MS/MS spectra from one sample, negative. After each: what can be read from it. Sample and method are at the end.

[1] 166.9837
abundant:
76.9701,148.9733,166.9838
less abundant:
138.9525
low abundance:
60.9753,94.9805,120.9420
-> Likely inorganic or metal-containing ion. It comes off at 8.8 min. Collision energy 77.

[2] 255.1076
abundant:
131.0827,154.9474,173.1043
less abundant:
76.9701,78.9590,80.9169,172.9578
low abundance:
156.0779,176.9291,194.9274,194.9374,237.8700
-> Low-mass fragments fit 173.1043 C6H13N4O2-, 131.0827 C5H11N2O2-. The spectrum may be mixed. It comes off at 8.8 min. Collision energy 77.

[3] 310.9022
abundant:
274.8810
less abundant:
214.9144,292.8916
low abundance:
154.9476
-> Likely inorganic or metal-containing ion. It comes off at 8.8 min. Collision energy 77.

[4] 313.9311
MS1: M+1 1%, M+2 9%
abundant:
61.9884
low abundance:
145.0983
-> Likely inorganic or metal-containing ion. This scan alone may not settle the call. It comes off at 8.8 min. Collision energy 77.

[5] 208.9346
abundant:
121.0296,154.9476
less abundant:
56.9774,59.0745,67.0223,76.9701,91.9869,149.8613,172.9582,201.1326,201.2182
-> Likely inorganic or metal-containing ion. It comes off at 8.8 min. Collision energy 77.

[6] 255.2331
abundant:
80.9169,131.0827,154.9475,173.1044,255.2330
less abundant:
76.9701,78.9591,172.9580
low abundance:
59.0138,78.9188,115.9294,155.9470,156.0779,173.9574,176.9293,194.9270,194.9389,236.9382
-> Best ion formula, uncertain: C16H31O2-. Some main peaks are unassigned, so the spectrum may be mixed. The spectrum may be mixed. It comes off at 8.9 min. Collision energy 77.

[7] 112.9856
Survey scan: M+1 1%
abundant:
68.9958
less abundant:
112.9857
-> Losses from the precursor: CO2 to 68.9958. Likely Trifluoroacetic acid, O=C(O)C(F)(F)F (C2HF3O2, [M-H]-). Likely class: Carboxylic acids and derivatives. It comes off at 8.8 min. Collision energy 77.
Structure candidates for C2HF3O2 [M-H]-, most likely first: Trifluoroacetic acid, O=C(O)C(F)(F)F: 0.82 | other: 0.18

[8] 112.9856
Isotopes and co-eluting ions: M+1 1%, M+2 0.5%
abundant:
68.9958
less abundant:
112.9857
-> Losses from the precursor: CO2 to 68.9958. Likely Trifluoroacetic acid, O=C(O)C(F)(F)F (C2HF3O2, [M-H]-). Likely class: Carboxylic acids and derivatives. It comes off at 8.9 min. Collision energy 77.
Structure candidates for C2HF3O2 [M-H]-, most likely first: Trifluoroacetic acid, O=C(O)C(F)(F)F: 0.82 | other: 0.18

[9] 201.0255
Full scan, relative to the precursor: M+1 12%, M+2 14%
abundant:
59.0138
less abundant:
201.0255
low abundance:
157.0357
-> Candidate ion formulas, none certain: C5H13O4S2-, score 0.15. It comes off at 8.8 min. Collision energy 77.

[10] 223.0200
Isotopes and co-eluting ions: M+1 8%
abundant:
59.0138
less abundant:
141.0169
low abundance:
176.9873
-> Reads as salt cluster ion (C6H9O6Na2-). This scan alone may not settle the call. It comes off at 8.9 min. Collision energy 77.

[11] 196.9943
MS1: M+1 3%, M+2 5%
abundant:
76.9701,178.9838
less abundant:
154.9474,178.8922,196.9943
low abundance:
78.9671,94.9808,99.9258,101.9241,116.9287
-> Likely inorganic or metal-containing ion. It comes off at 8.9 min. Collision energy 77.

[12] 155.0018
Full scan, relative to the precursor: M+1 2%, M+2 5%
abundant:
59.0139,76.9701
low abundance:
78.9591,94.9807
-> Likely inorganic or metal-containing ion. This scan alone may not settle the call. It comes off at 8.9 min. Collision energy 77.

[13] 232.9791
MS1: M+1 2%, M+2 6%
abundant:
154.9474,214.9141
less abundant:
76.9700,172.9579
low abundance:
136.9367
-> Likely inorganic or metal-containing ion. It comes off at 8.8 min. Collision energy 77.

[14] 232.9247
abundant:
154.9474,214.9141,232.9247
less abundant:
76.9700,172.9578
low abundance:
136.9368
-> Likely inorganic or metal-containing ion. The spectrum may be mixed. It comes off at 8.9 min. Collision energy 77.

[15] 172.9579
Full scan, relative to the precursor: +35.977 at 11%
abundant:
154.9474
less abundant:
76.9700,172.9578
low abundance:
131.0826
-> Likely inorganic or metal-containing ion. It comes off at 8.9 min. Collision energy 77.

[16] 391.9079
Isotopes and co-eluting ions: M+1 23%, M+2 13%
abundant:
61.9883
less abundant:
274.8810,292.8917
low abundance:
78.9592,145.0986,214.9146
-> Likely inorganic or metal-containing ion. It comes off at 8.9 min. Collision energy 77.

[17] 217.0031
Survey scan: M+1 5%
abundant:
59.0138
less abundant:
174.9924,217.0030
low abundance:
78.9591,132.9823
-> Losses from the precursor: C2H2O to 174.9924. Low-mass fragments fit 59.0138 C2H3O2-. Candidate ion formulas, none certain: C4H11O6P2-, score 0.26. It comes off at 8.8 min. Collision energy 77.

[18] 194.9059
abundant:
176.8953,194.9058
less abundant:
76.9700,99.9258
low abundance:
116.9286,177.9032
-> Likely inorganic or metal-containing ion. It comes off at 8.9 min. Collision energy 77.

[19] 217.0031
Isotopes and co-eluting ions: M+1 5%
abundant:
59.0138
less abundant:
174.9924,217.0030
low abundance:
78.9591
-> Losses from the precursor: C2H2O to 174.9924. Low-mass fragments fit 59.0138 C2H3O2-. Candidate ion formulas, none certain: C4H11O6P2-, score 0.22. It comes off at 8.9 min. Collision energy 77.

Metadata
Sample origin: Mus musculus
Instrument: Thermo orbitrap exploris 240
Treatment: 13C-labelled BCAA (Leu, Ile, Val) tracer
Material: differentiated brown adipocytes
Genotype: MBC knockout
Time: 2 h
Sample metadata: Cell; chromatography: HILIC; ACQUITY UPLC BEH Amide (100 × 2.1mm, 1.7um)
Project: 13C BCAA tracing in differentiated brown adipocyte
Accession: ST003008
